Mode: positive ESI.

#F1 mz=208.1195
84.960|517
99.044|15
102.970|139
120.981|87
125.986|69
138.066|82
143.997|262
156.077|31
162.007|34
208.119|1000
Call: Best ion formula, uncertain: C9H14N5O+. The call may need more than this one scan. It comes off at 1.5 min.

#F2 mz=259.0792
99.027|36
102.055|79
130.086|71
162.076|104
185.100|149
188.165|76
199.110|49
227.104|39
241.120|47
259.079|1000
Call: Small ions: 102.055 C4H8NO2+. No confident formula. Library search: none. It comes off at 1.6 min.

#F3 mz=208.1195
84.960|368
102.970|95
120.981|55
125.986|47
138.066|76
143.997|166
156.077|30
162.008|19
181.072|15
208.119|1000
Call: Best ion formula, uncertain: C9H14N5O+. The call may need more than this one scan. It comes off at 1.6 min.

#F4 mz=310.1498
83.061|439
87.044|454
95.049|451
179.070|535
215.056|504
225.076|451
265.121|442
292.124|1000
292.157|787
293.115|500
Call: Small ions: 95.049 C6H7O+, 87.044 C4H7O2+, 83.061 C4H7N2+. No confident formula. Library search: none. It comes off at 1.6 min.

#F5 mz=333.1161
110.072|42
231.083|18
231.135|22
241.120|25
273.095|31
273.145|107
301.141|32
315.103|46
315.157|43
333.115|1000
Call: Best ion formula, uncertain: C12H22NaO9+. This scan alone may not settle the call. It comes off at 1.5 min.

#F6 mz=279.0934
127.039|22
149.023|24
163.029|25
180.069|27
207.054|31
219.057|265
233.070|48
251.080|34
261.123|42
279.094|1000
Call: Best ion formula, uncertain: C18H16OP+. It comes off at 1.6 min.

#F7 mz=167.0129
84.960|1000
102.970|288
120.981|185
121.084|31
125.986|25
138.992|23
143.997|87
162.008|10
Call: Reads as inorganic or metal-containing ion. Estimated probability 0.80. It comes off at 1.6 min.

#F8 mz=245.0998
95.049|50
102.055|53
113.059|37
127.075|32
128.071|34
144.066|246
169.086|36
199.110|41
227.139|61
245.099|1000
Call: Best ion formula, uncertain: C9H18NaO6+. This scan alone may not settle the call. It comes off at 1.5 min.

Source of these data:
Source given for the study: environmental samples
MS platform: Q Exactive
Method: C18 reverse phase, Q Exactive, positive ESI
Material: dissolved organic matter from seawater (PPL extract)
Setting: Station M
Extract: solid phase extraction (PPL), methanol
Dataset: Lab ETNP 2017 and 2018
